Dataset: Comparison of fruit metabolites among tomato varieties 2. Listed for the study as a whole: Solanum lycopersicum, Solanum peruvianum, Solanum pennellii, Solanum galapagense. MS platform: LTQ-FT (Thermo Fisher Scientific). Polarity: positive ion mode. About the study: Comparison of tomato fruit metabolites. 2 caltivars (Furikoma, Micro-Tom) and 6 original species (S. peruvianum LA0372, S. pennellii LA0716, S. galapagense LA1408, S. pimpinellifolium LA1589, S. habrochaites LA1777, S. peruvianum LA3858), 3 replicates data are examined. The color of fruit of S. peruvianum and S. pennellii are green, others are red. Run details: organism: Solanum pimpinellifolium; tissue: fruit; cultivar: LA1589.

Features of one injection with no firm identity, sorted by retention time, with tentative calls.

{"id": "F1", "prec_mz": 518.3257, "z": "1+", "rt_sec": 2155, "collision_energy": 35, "peakList": [[184.0491,100],[500.3173,54,"C26H47NO6P+ (H2O lost)"]]}
Interpretation: Ion formula probably C26H49NO7P+. Likely class: Glycerophospholipids. A better scan would help confirm this. (p = 0.71)

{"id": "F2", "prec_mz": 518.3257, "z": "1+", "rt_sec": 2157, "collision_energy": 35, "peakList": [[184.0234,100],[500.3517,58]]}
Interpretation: Ion formula probably C26H49NO7P+. A better scan would help confirm this.

{"id": "F3", "prec_mz": 518.3257, "z": "1+", "rt_sec": 2159, "collision_energy": 35, "peakList": [[184.0370,100,"C4H11NO5P+"],[500.4227,51]]}
Interpretation: Ion formula C26H49NO7P+; adduct and structure open. A better scan would help confirm this. (p = 0.95)

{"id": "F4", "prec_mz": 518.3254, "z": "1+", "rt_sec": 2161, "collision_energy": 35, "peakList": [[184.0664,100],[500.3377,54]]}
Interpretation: Ion formula probably C26H49NO7P+. A better scan would help confirm this. (p = 0.70)

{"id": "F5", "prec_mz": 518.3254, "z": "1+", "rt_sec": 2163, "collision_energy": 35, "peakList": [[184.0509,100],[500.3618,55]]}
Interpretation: Ion formula C26H49NO7P+; adduct and structure open. A better scan would help confirm this. (p = 0.95)

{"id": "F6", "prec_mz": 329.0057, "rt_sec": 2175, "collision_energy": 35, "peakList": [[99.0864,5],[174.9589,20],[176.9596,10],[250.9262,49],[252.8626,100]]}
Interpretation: Reads as inorganic or metal-containing ion. (p = 0.65)

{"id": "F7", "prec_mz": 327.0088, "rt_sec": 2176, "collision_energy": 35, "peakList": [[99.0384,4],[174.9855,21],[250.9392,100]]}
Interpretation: Reads as inorganic or metal-containing ion. (p = 0.65)

{"id": "F8", "prec_mz": 478.2935, "rt_sec": 2220, "collision_energy": 35, "peakList": [[337.2881,100,"C18H42O3P+"],[460.2048,3]]}
Interpretation: Ion formula probably C23H45NO7P+. A better scan would help confirm this. (p = 0.70)
